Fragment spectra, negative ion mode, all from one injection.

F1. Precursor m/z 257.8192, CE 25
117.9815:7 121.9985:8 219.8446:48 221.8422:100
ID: Likely inorganic or metal-containing ion. (p = 0.65). Retention 992 s.

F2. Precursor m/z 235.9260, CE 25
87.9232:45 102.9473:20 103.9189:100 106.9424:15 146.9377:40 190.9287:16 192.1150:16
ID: Likely inorganic or metal-containing ion. (p = 0.80). Retention 991 s.

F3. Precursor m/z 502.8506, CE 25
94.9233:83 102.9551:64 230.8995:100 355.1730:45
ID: Likely inorganic or metal-containing ion. (p = 0.80). Retention 993 s.

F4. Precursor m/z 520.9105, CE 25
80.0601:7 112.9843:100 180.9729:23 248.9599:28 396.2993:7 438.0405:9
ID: Likely inorganic or metal-containing ion. (p = 0.80). Retention 994 s.

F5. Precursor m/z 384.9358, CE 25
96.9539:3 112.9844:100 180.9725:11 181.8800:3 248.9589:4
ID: Reads as salt cluster ion (C6O6F9Na2-). (p = 0.96). Retention 992 s.

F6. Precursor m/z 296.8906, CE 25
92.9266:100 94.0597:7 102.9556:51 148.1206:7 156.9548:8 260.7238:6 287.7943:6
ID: Likely inorganic or metal-containing ion. (p = 0.65). Retention 991 s.

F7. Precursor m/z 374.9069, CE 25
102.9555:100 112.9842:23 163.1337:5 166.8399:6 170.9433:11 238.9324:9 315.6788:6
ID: Reads as salt cluster ion (C5H5O10ClNa5-). (p = 0.97). Retention 993 s.

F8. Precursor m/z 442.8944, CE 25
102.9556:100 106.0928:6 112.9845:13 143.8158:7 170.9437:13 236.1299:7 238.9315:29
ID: Likely inorganic or metal-containing ion. (p = 0.80). Retention 991 s.

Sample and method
Sample origin: Homo sapiens
Acquired on: Thermo Q Exactive Orbitrap
Preparation in this study: Cell pellets extracted with methanol-chloroform, organic phase dried and reconstituted in 50% isopropanol/acetonitrile; reversed-phase C18 UPLC (CSH), Q Exactive Orbitrap, DDA, positive and negative modes.
Genotype: STBD1 knockdown (shSTBD1)
Medium: DMEM with 10% fetal bovine serum
Extract: methanol-chloroform lipid extraction
Strain: RCC4
Method: negative ion mode
Material: renal cancer cells
Study: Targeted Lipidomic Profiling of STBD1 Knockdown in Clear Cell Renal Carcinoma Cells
